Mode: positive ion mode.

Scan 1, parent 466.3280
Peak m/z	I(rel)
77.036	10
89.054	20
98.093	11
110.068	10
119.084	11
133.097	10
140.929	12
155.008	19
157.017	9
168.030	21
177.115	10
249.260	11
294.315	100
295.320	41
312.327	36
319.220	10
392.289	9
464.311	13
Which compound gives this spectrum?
A weak lead: LPE O-18:1, C23H48NO6P, [M+H]+. (p = 0.57). Retention 449 s.
Fragment ions: 392.289 C20H43NO4P+ (C3H6O2 lost); 312.327 C20H42NO+ (C3H7O5P lost); 294.315 C20H40N+ (C3H9O6P lost); 155.008 C3H8O5P+; 119.084 C9H11+

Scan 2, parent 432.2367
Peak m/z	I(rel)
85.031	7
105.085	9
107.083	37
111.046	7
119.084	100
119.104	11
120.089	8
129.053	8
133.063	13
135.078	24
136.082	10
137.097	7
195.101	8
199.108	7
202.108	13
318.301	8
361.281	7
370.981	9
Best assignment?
Tentative composition C24H34NO6+. This ion alone may not settle the call. (p = 0.71). Retention 356 s.
Fragment ions: 202.108 C9H16NO4+; 195.101 C11H15O3+; 129.053 C6H9O3+; 119.084 C9H11+

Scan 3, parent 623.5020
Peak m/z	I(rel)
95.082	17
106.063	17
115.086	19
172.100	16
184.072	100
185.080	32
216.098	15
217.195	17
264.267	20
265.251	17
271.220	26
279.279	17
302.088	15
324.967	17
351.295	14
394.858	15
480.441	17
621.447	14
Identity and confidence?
Fragments with one fitting formula: 115.086 C5H11N2O+. Retention 544 s.

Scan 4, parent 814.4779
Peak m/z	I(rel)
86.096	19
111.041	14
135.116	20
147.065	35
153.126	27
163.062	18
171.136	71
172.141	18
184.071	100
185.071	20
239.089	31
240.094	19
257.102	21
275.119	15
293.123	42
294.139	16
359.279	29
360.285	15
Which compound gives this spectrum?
Fragments with one fitting formula: 135.116 C10H15+, 86.096 C5H12N+. Retention 395 s.

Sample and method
Source given for the study: Homo sapiens
MS platform: maXis
Preparation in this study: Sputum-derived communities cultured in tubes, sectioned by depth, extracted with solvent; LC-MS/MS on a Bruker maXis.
Treatment: untreated
Material: sputum culture section
Dataset: 3D WinCF Tubes
Accession: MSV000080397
